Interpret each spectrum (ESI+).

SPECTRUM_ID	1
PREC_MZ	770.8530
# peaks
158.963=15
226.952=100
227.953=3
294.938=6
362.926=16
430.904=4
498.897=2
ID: Likely salt cluster ion: C11H7O18F6Na10+. A better scan would help confirm this. RT 644 s.

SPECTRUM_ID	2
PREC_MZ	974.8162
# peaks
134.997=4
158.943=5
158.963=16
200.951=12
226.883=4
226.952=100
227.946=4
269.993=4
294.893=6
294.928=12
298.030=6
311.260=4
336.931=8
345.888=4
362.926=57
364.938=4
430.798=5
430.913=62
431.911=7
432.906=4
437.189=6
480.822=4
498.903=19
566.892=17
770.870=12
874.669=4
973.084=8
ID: Likely salt cluster ion: C14H14O28Na15+. RT 625 s.

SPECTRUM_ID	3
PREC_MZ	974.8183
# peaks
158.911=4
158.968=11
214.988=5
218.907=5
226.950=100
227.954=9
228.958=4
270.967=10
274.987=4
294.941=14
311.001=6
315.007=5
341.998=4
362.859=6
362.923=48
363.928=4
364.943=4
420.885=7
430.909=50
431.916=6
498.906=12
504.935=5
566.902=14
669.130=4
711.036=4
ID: Ion formula probably C63H108NO6+. A better scan would help confirm this. Much of the strong signal is not assigned to this ion. RT 617 s.

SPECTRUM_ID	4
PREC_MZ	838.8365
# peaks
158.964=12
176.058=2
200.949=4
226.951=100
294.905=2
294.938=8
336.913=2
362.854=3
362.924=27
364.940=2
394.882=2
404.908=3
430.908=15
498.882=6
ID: Likely salt cluster ion: C12H8O20F6Na11+. RT 610 s.

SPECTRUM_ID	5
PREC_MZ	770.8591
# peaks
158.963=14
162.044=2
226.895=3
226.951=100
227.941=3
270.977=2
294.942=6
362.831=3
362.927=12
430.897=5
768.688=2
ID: Likely salt cluster ion: C11H7O18F6Na10+. RT 613 s.

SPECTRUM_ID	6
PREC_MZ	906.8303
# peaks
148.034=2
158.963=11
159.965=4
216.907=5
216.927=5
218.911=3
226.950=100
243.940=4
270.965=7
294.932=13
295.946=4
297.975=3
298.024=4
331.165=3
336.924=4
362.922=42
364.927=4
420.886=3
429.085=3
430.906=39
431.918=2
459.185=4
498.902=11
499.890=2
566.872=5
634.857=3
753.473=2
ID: Likely salt cluster ion: C13H13O26Na14+. A better scan would help confirm this. RT 638 s.

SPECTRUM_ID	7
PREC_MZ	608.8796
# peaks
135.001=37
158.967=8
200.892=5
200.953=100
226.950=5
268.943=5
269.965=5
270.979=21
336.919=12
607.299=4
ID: Likely inorganic or metal-containing ion. RT 651 s.

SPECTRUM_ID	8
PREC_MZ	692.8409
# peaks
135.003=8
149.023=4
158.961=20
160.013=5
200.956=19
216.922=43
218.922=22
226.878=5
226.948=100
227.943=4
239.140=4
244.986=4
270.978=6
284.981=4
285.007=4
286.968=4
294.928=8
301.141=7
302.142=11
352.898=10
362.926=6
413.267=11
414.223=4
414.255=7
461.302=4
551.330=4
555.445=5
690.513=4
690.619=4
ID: Likely inorganic or metal-containing ion. RT 604 s.

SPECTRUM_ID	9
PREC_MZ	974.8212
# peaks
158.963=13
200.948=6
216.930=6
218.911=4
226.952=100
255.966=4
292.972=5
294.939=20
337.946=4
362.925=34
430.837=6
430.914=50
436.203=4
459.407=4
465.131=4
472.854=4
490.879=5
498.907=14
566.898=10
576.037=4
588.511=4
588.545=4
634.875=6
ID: Ion formula probably C63H108NO6+. A better scan would help confirm this. Much of the strong signal is not assigned to this ion. RT 607 s.

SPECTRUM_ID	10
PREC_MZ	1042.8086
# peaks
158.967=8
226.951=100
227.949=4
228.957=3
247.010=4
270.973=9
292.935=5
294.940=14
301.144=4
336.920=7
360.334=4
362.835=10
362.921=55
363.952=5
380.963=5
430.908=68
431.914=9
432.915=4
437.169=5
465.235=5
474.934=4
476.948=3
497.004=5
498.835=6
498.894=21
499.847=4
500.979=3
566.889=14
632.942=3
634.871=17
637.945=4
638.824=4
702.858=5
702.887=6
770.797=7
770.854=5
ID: Ion formula probably C64H109NNaO8+. Another ion of the same compound would help confirm this. Much of the strong signal is not assigned to this ion. RT 658 s.

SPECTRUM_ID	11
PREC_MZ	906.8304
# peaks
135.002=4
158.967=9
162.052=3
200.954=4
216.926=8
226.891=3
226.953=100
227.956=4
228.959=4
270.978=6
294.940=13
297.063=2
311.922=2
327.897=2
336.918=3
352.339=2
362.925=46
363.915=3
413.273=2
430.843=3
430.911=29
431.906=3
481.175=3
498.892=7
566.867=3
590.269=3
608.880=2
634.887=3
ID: Likely salt cluster ion: C13H13O26Na14+. A better scan would help confirm this. RT 605 s.

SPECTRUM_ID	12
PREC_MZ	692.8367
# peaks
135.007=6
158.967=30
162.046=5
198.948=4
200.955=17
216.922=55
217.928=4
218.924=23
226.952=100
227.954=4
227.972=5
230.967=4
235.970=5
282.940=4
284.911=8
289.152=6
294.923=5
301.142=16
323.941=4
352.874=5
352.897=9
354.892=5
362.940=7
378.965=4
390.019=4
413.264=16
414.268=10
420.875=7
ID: Likely inorganic or metal-containing ion. RT 605 s.

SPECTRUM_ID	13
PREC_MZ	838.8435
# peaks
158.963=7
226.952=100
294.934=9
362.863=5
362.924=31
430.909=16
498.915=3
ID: Likely salt cluster ion: C12H8O20F6Na11+. RT 642 s.

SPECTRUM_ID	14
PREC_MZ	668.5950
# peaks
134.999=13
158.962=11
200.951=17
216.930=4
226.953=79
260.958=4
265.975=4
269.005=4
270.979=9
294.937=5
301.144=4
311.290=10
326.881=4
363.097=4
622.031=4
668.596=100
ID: Likely inorganic or metal-containing ion. RT 640 s.

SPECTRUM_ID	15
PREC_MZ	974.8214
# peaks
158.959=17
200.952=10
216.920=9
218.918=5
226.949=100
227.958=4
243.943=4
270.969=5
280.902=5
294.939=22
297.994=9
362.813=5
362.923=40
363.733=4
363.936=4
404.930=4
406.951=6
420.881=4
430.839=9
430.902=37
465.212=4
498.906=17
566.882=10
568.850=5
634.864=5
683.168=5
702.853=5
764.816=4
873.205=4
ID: Ion formula probably C63H108NO6+. A better scan would help confirm this. Much of the strong signal is not assigned to this ion. RT 623 s.

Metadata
Source given for the study: animalia
MS platform: maXis
Preparation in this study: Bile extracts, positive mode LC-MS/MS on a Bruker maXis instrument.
Material: bile
Method: positive mode LC-MS/MS, maXis
Dataset: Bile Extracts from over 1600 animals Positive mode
Tags: Bile Acids, Animals, Bile Salts
